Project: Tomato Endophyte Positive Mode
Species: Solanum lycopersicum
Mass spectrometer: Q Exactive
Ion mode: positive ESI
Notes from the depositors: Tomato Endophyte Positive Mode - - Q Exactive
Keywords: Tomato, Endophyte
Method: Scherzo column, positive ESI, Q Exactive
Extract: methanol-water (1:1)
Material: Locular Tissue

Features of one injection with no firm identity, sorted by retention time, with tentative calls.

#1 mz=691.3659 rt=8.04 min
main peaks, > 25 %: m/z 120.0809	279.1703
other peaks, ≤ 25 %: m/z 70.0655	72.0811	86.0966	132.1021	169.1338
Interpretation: Low-mass fragments fit 120.0809 C8H10N+, 86.0966 C5H12N+, 70.0655 C4H8N+. Tentative formulas, best first: C32H55N2O14+ 0.29. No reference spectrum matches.

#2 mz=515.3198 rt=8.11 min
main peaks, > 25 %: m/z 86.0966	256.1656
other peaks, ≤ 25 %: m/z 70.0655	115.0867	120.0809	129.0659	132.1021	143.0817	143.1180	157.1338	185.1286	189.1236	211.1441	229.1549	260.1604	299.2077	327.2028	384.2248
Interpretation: Low-mass fragments fit 157.1338 C8H17N2O+, 143.1180 C7H15N2O+, 143.0817 C6H11N2O2+, 132.1021 C6H14NO2+, 115.0867 C5H11N2O+, 86.0966 C5H12N+, 70.0655 C4H8N+. Tentative formulas, best first: C23H43N6O7+ 0.17. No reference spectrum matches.

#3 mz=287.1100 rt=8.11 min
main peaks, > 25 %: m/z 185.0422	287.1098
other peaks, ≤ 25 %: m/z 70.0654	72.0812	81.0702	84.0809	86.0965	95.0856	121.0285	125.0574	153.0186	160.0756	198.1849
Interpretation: Low-mass fragments fit 86.0965 C5H12N+, 72.0812 C4H10N+, 70.0654 C4H8N+. No confident formula. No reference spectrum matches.

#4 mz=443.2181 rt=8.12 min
main peaks, > 25 %: m/z 70.0655 [C4H8N+]	86.0966 [C5H12N+]	137.0598 [C8H9O2+]	201.0548 [C12H9O3+]	290.0572	305.0806	337.1071
other peaks, ≤ 25 %: m/z 72.0811 [C4H10N+]	98.0602 [C5H8NO+]	115.0867 [C5H11N2O+]	116.0707 [C5H10NO2+]	187.1443 [C9H19N2O2+]	215.1394 [C10H19N2O3+]	229.1549 [C11H21N2O3+]	262.0620	277.0857	325.1072 [C19H17O5+]	355.1183 [C20H19O6+]
Interpretation: Ion formula probably C24H31N2O6+. Confidence 0.88.

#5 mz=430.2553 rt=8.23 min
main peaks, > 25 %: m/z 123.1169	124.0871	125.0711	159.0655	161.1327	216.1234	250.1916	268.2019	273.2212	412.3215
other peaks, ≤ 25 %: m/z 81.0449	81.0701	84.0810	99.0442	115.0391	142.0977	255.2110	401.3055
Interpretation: Losses from the precursor: C6H10O5 to 268.2019, C6H12O6 to 250.1916. Low-mass fragments fit 161.1327 C12H17+, 159.0655 C7H11O4+, 142.0977 C6H12N3O+, 125.0711 C6H9N2O+, 124.0871 C6H10N3+, 123.1169 C9H15+, 115.0391 C5H7O3+, 99.0442 C5H7O2+, 84.0810 C5H10N+, 81.0701 C6H9+, 81.0449 C4H5N2+. Tentative formulas, best first: C20H36N3O7+ 0.45. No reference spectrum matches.

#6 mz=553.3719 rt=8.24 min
main peaks, > 25 %: m/z 86.0966 [C5H12N+]	100.0394 [C4H6NO2+]	167.1182 [C9H15N2O+]	168.1022 [C9H14NO2+]	553.3715 [C27H49N6O6+ (precursor)]
other peaks, ≤ 25 %: m/z 70.0655 [C4H8N+]	99.0555 [C4H7N2O+]	103.1231 [C5H15N2+]	140.1069 [C8H14NO+]	184.1443 [C9H18N3O+]	185.1287 [C9H17N2O2+]	266.1500 [C13H20N3O3+]	267.1342 [C13H19N2O4+]	287.2437 [C14H31N4O2+]	351.2393 [C18H31N4O3+]	369.2504 [C18H33N4O4+]	451.2551 [C22H35N4O6+]	535.3617 [C27H47N6O5+]
Interpretation: C27H49N6O6+; most likely C27H48N6O6 as [M+H]+. No structure assigned. Confidence 0.78.

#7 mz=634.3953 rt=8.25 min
main peaks, > 25 %: m/z 135.0806 [C9H11O+]	147.0806 [C10H11O+]	147.1170 [C11H15+]	149.0964 [C10H13O+]	161.1328 [C12H17+]	255.2109 [C19H27+]	435.2747 [C25H39O6+]	574.3750 [C33H52NO7+]	605.3691 [C34H53O9+]
other peaks, ≤ 25 %: m/z 70.0655 [C4H8N+]	85.0286 [C4H5O2+]	91.0391 [C3H7O3+]	107.0856 [C8H11+]	123.0805 [C8H11O+]	159.1171 [C12H15+]	164.1074 [C10H14NO+]	273.2213 [C19H29O+]	557.3484 [C33H49O7+]
Interpretation: Ion formula probably C35H56NO9+. Confidence 0.52.

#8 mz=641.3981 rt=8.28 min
main peaks, > 25 %: m/z 70.0655 [C4H8N+]	86.0966 [C5H12N+]	641.3993 [C29H53N8O8+ (precursor)]
other peaks, ≤ 25 %: m/z 130.0866 [C6H12NO2+]	140.0820 [C6H10N3O+]	163.0392 [C9H7O3+]	164.0427	172.1083 [C7H14N3O2+]	225.1238 [C11H17N2O3+]	269.1608	286.1873 [C12H24N5O3+]
Interpretation: Ion formula probably C29H53N8O8+. Confidence 0.66.

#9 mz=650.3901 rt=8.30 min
main peaks, > 25 %: m/z 253.1952 [C19H25+]	590.3699 [C33H52NO8+]	650.3909 [C35H56NO10+ (precursor)]
other peaks, ≤ 25 %: m/z 70.0655 [C4H8N+]	85.0286 [C4H5O2+]	91.0391 [C3H7O3+]	97.0285 [C5H5O2+]	100.0759 [C5H10NO+]	121.0649 [C8H9O+]	133.1013 [C10H13+]	145.1013 [C11H13+]	147.1169 [C11H15+]	157.1015 [C12H13+]	159.1171 [C12H15+]	271.2057 [C19H27O+]	543.3321 [C32H47O7+]	572.3596 [C33H50NO7+]	632.3801 [C35H54NO9+]
Interpretation: C35H56NO10+; most likely C35H55NO10 as [M+H]+. No structure assigned. Confidence 0.74.

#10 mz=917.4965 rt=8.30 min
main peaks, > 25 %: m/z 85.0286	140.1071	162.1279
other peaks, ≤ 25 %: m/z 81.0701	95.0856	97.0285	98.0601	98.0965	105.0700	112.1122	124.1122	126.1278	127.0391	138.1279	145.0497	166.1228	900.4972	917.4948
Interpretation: Ion formula probably C45H74NO18+. The selected precursor is its M+1 isotope peak. Confidence 0.66.

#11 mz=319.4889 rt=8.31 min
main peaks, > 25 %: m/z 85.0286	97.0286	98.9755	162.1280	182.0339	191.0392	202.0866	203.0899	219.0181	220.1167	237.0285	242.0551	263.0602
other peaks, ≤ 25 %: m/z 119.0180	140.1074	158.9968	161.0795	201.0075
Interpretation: Low-mass fragments fit 97.0286 C5H5O2+, 85.0286 C4H5O2+. No confident formula. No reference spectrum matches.

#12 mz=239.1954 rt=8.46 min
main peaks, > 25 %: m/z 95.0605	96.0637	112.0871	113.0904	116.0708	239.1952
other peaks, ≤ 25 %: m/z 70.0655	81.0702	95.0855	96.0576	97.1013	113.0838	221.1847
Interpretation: C13H24N3O+; most likely C13H23N3O as [M+H]+. No structure assigned. Likely class: Fatty Acyls. The selected precursor is its M+1 isotope peak. Confidence 0.93.

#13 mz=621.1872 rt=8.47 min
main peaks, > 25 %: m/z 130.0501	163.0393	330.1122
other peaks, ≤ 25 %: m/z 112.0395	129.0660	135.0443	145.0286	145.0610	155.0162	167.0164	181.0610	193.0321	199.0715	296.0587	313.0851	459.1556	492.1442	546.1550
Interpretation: Losses from the precursor: C2H5NO2 to 546.1550, C5H7NO3 to 492.1442. Low-mass fragments fit 145.0610 C5H9N2O3+, 130.0501 C5H8NO3+, 129.0660 C5H9N2O2+, 112.0395 C5H6NO2+. Tentative formulas, best first: C27H33N4O11S+ 0.23. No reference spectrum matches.

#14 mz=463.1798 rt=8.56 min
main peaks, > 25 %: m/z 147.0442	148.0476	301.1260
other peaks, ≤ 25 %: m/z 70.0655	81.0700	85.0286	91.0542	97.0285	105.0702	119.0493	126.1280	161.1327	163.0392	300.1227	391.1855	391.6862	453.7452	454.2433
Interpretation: C23H28NO9+; most likely C23H27NO9 as [M+H]+. No structure assigned. The selected precursor is its M+1 isotope peak. Confidence 0.86.

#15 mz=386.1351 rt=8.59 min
main peaks, > 25 %: m/z 82.0654 [C5H8N+]	84.0810 [C5H10N+]	128.0707 [C6H10NO2+]	323.1028 [C18H15N2O4+]	386.1355 [C19H20N3O6+ (precursor)]
other peaks, ≤ 25 %: m/z 100.0758 [C5H10NO+]	130.0864	214.0501	242.0450 [C13H8NO4+]	257.0558 [C13H9N2O4+]	258.0635	259.0719	295.0709 [C16H11N2O4+]	297.0868	325.1186 [C18H17N2O4+]	341.1139 [C18H17N2O5+]
Interpretation: C19H20N3O6+; most likely C19H19N3O6 as [M+H]+. No structure assigned. Confidence 0.71.

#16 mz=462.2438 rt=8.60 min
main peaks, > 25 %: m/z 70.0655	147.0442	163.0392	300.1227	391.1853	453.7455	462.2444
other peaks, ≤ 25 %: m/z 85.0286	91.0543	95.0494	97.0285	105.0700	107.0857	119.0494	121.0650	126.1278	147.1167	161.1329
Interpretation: Low-mass fragments fit 161.1329 C12H17+, 147.1167 C11H15+, 126.1278 C8H16N+, 121.0650 C8H9O+, 107.0857 C8H11+, 105.0700 C8H9+, 97.0285 C5H5O2+, 95.0494 C6H7O+, 91.0543 C7H7+, 85.0286 C4H5O2+, 70.0655 C4H8N+. No confident formula. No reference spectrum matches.

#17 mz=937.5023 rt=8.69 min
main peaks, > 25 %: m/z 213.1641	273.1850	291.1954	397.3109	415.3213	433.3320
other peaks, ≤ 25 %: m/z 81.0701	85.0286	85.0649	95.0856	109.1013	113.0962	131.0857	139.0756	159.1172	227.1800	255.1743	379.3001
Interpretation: Low-mass fragments fit 159.1172 C12H15+, 131.0857 C10H11+, 113.0962 C7H13O+, 109.1013 C8H13+, 95.0856 C7H11+, 85.0649 C5H9O+, 85.0286 C4H5O2+, 81.0701 C6H9+. No confident formula. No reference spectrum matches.

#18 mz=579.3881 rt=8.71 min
main peaks, > 25 %: m/z 161.1328 [C12H17+]	255.2109 [C19H27+]	273.2213 [C19H29O+]	417.3368 [C27H45O3+]
other peaks, ≤ 25 %: m/z 81.0701 [C6H9+]	85.0286 [C4H5O2+]	95.0857 [C7H11+]	97.0286 [C5H5O2+]	105.0700 [C8H9+]	107.0856 [C8H11+]	109.1013 [C8H13+]	115.0755 [C6H11O2+]	125.0963 [C8H13O+]	145.1013 [C11H13+]	147.1170 [C11H15+]	159.1171 [C12H15+]	173.1328 [C13H17+]	215.1799 [C16H23+]
Interpretation: [M+H]+ of C33H54O8; probably Timosaponin a1, CC1CCC2(OC1)OC1CC3C4CCC5CC(OC6OC(CO)C(O)C(O)C6O)CCC5(C)C4CCC3(C)C1C2C or a near isomer. Confidence 0.79.
Chance of each structure: Timosaponin a1, CC1CCC2(OC1)OC1CC3C4CCC5CC(OC6OC(CO)C(O)C(O)C6O)CCC5(C)C4CCC3(C)C1C2C as [M+H]+, p=9%; Asparagoside B, CC(CCC1(O)OC2CC3C4CCC5CC(O)CCC5(C)C4CCC3(C)C2C1C)COC1OC(CO)C(O)C(O)C1O as [M+H-H2O]+, p=4%; CC1CCC2(OC1)OC1CC3C4CCC5CC(OC(O)C(O)=C(O)C(O)CCO)CCC5(C)C4CCC3(C)C1C2C as [M+H]+, p=4%; something else, p=83%

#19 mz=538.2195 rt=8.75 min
main peaks, > 25 %: m/z 110.0966 [C7H12N+]	138.0915 [C8H12NO+]	166.0865 [C9H12NO2+]	172.0395 [C10H6NO2+]	341.1136 [C18H17N2O5+]	353.1139 [C19H17N2O5+]	506.1927 [C27H28N3O7+]
other peaks, ≤ 25 %: m/z 96.0809 [C6H10N+]	108.0808 [C7H10N+]	120.0809 [C8H10N+]	190.0501 [C10H8NO3+]	204.0658 [C11H10NO3+]	265.0971 [C16H13N2O2+]	278.0656 [C13H12NO6+]	293.0918 [C17H13N2O3+]	325.1183 [C18H17N2O4+]	335.1027 [C19H15N2O4+]	488.1820 [C27H26N3O6+]
Interpretation: C28H32N3O8+; most likely C28H31N3O8 as [M+H]+. No structure assigned. Confidence 0.81.

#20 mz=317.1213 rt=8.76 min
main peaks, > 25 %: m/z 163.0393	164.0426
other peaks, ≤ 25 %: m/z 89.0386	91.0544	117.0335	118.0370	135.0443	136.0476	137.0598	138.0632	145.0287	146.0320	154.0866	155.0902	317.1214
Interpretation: Ion formula probably C17H18NO5+. The selected precursor is its M+1 isotope peak. Confidence 0.80.

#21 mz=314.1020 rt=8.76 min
main peaks, > 25 %: m/z 163.0393 [C9H7O3+]
other peaks, ≤ 25 %: m/z 91.0543	107.0493 [C7H7O+]	117.0336 [C8H5O+]	133.0286 [C8H5O2+]	135.0442 [C8H7O2+]	137.0599 [C8H9O2+]	145.0286 [C9H5O2+]	152.0709 [C8H10NO2+]	314.1017 [C17H16NO5+ (precursor)]
Interpretation: Ion formula probably C17H16NO5+. Confidence 0.51.

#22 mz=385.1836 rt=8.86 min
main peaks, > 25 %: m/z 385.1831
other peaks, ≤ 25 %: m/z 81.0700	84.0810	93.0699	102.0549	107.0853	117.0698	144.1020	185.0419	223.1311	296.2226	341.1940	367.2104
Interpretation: Losses from the precursor: CO2 to 341.1940, C6H10O5 to 223.1311. Low-mass fragments fit 144.1020 C7H14NO2+, 117.0698 C9H9+, 107.0853 C8H11+, 102.0549 C4H8NO2+, 84.0810 C5H10N+, 81.0700 C6H9+. No confident formula. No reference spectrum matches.

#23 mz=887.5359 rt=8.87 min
main peaks, > 25 %: m/z 70.0655 [C4H8N+]	86.0966 [C5H12N+]	887.5367 [C43H71N10O10+ (precursor)]
other peaks, ≤ 25 %: m/z 81.0701	85.0286 [C4H5O2+]	112.0871	113.0711 [C5H9N2O+]	115.0868 [C5H11N2O+]	212.1399	225.1239 [C11H17N2O3+]	225.1715	237.1349 [C11H17N4O2+]	254.1613	255.2112
Interpretation: Ion formula probably C43H71N10O10+. Confidence 0.69.

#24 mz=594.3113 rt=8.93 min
main peaks, > 25 %: m/z 594.3136 [C26H45N5NaO9+ (precursor)]
other peaks, ≤ 25 %: m/z 70.0655 [C4H8N+]	85.0287 [C4H5O2+]	140.1067 [C8H14NO+]	162.1279 [C11H16N+]	163.0391 [C9H7O3+]	237.1207	239.1003 [C9H16N2NaO4+]	334.1747 [C15H25N3NaO4+]	350.2060 [C16H29N3NaO4+]	352.1858	447.2591	465.2695 [C21H38N4NaO6+]	546.2887 [C25H41N5NaO7+]	558.2914	564.3018 [C25H43N5NaO8+]	576.3032 [C26H43N5NaO8+]	576.3921
Interpretation: Ion formula probably C26H45N5NaO9+. Confidence 0.76.

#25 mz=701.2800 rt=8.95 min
main peaks, > 25 %: m/z 163.0392 [C9H7O3+]	669.2545 [C34H38N4NaO9+]	701.2792 [C35H42N4NaO10+ (precursor)]
other peaks, ≤ 25 %: m/z 86.0967 [C5H12N+]	117.0701 [C9H9+]	137.0597 [C8H9O2+]	164.0425	179.0556 [C6H11O6+]	316.1181 [C17H18NO5+]	317.1218	321.1208	468.1930 [C28H26N3O4+]	472.1854	486.2011	512.1827	513.1891	539.2269 [C29H32N4NaO5+]	625.2626 [C33H38N4NaO7+]
Interpretation: Tentatively Hv-NCC-1, COC(=O)C1C(=O)c2c([nH]c(Cc3[nH]c(C=O)c(C)c3CCO)c2C)C1c1[nH]c(CC2NC(=O)C(C(O)CO)=C2C)c(C)c1CCC(=O)O (C35H42N4O10, [M+Na]+). Another ion of the same compound would help confirm this. Confidence 0.53.
